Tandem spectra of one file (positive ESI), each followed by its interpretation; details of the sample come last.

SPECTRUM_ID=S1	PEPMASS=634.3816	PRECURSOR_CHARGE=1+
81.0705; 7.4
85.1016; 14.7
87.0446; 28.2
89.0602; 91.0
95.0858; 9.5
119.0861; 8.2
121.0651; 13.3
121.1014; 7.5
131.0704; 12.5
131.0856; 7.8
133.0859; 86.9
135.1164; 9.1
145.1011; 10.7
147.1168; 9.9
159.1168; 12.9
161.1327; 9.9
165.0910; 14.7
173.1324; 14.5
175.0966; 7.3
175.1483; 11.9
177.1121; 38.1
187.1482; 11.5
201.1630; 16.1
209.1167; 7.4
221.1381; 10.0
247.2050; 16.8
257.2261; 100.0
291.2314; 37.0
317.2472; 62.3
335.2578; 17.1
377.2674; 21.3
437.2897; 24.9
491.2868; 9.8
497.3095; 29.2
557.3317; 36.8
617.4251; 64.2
By mass alone: 173.1324 C13H17+, 161.1327 C12H17+, 159.1168 C12H15+, 147.1168 C11H15+, 145.1011 C11H13+, 135.1164 C10H15+, 131.0856 C10H11+, 131.0704 C6H11O3+, 121.1014 C9H13+, 121.0651 C8H9O+, 119.0861 C9H11+, 95.0858 C7H11+, 89.0602 C4H9O2+, 87.0446 C4H7O2+, 85.1016 C6H13+, 81.0705 C6H9+. RT = 7.3 min

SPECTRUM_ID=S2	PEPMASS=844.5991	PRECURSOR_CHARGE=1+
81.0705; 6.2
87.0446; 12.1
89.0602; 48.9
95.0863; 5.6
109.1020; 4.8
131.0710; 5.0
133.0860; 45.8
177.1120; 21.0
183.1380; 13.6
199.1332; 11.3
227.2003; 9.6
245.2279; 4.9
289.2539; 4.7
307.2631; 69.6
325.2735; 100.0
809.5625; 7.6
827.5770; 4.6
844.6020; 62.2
By mass alone: 95.0863 C7H11+, 89.0602 C4H9O2+, 87.0446 C4H7O2+, 81.0705 C6H9+. RT = 7.4 min

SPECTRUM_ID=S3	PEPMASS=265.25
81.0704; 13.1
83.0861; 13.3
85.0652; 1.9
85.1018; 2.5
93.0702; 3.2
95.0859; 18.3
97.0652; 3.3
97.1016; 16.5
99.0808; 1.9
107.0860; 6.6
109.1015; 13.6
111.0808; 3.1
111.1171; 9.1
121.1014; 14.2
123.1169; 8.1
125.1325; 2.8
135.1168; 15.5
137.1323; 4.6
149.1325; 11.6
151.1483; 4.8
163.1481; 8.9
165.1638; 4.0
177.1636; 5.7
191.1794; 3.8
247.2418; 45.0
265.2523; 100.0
By mass alone: 85.1018 C6H13+. RT = 7.2 min

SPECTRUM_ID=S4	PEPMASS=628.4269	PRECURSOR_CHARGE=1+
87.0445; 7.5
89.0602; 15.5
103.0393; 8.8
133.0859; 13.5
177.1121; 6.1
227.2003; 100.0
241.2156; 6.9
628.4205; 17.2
By mass alone: 103.0393 C4H7O3+, 89.0602 C4H9O2+, 87.0445 C4H7O2+. RT = 7.2 min

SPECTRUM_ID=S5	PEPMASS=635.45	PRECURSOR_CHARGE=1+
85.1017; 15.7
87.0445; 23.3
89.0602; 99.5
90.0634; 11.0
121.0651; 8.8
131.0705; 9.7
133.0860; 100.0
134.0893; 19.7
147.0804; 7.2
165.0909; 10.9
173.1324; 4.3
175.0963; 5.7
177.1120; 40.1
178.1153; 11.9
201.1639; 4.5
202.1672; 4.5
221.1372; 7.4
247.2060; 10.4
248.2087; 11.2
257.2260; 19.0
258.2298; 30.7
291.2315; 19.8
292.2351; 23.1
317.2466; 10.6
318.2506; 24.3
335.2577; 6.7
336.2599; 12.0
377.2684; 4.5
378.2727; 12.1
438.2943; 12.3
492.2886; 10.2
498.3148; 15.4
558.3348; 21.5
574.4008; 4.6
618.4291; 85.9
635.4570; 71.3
By mass alone: 131.0705 C6H11O3+, 121.0651 C8H9O+, 89.0602 C4H9O2+, 87.0445 C4H7O2+, 85.1017 C6H13+. RT = 7.2 min

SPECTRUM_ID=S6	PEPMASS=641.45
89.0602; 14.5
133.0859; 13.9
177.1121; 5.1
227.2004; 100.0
By mass alone: 89.0602 C4H9O2+. RT = 7.3 min

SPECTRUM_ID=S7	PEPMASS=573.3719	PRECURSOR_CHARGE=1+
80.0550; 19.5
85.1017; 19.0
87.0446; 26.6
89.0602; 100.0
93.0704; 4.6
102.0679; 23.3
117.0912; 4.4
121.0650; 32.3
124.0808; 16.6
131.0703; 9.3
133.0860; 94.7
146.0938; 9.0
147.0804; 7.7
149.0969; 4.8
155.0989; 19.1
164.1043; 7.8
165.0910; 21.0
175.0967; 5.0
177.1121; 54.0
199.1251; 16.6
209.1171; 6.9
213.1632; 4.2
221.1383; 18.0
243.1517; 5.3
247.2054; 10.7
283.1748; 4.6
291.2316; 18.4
By mass alone: 131.0703 C6H11O3+, 121.0650 C8H9O+, 89.0602 C4H9O2+, 87.0446 C4H7O2+, 85.1017 C6H13+. RT = 7.0 min

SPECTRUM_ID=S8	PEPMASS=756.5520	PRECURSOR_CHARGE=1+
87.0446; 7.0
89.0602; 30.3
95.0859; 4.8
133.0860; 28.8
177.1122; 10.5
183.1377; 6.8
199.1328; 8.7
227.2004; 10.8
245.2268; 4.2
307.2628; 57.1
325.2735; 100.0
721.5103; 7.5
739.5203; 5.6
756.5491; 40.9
By mass alone: 89.0602 C4H9O2+, 87.0446 C4H7O2+. RT = 7.4 min

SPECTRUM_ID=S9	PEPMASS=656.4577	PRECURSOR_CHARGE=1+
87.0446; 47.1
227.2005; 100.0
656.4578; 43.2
By mass alone: 87.0446 C4H7O2+. RT = 7.5 min

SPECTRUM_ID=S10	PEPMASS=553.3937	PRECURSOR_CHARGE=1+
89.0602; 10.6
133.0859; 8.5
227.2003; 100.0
By mass alone: 89.0602 C4H9O2+. RT = 7.3 min

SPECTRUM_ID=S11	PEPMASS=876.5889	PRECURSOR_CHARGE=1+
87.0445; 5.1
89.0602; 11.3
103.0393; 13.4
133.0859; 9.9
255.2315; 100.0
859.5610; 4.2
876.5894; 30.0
By mass alone: 103.0393 C4H7O3+, 89.0602 C4H9O2+, 87.0445 C4H7O2+. RT = 7.5 min

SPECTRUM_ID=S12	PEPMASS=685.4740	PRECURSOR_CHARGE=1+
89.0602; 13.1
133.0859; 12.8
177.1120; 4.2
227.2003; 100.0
By mass alone: 89.0602 C4H9O2+. RT = 7.1 min

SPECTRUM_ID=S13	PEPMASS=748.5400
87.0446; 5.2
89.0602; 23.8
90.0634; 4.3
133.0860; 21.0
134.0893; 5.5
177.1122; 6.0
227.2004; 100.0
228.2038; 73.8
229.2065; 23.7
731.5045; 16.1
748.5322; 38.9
By mass alone: 89.0602 C4H9O2+, 87.0446 C4H7O2+. RT = 7.1 min

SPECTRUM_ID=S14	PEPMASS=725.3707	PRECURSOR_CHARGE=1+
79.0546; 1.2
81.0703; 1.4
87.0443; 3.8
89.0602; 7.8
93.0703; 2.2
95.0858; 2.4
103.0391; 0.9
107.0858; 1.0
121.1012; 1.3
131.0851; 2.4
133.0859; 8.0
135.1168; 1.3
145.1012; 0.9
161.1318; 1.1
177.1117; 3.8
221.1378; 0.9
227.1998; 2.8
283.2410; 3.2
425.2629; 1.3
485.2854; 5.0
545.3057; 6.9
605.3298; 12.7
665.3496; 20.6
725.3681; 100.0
By mass alone: 161.1318 C12H17+, 135.1168 C10H15+, 131.0851 C10H11+, 121.1012 C9H13+, 95.0858 C7H11+, 93.0703 C7H9+, 89.0602 C4H9O2+, 87.0443 C4H7O2+, 81.0703 C6H9+, 79.0546 C6H7+. RT = 7.3 min

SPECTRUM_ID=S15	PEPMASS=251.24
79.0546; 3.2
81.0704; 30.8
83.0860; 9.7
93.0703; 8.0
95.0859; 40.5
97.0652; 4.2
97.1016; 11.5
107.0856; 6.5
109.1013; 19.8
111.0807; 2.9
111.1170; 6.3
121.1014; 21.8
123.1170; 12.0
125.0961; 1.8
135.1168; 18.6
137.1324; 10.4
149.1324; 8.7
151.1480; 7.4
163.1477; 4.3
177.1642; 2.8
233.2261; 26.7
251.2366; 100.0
Not annotated. RT = 7.2 min

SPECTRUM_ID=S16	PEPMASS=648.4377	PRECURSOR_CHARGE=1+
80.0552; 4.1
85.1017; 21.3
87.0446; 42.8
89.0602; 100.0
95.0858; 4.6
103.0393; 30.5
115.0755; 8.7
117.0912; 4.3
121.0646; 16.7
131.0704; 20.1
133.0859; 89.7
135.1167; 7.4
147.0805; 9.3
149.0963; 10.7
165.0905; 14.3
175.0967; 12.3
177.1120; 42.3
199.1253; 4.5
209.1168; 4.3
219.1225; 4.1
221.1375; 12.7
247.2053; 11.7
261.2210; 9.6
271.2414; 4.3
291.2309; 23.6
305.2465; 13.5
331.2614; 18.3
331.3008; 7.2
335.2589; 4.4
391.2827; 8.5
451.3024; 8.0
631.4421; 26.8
By mass alone: 149.0963 C10H13O+, 135.1167 C10H15+, 131.0704 C6H11O3+, 115.0755 C6H11O2+, 103.0393 C4H7O3+, 89.0602 C4H9O2+, 87.0446 C4H7O2+, 85.1017 C6H13+. RT = 7.3 min

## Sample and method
Source: Homo sapiens
Instrument: Q Exactive
Sample metadata: method: Q Exactive; material: feces
Title: AMG SeedGrant
Tags: fecal, American gut, uk gut
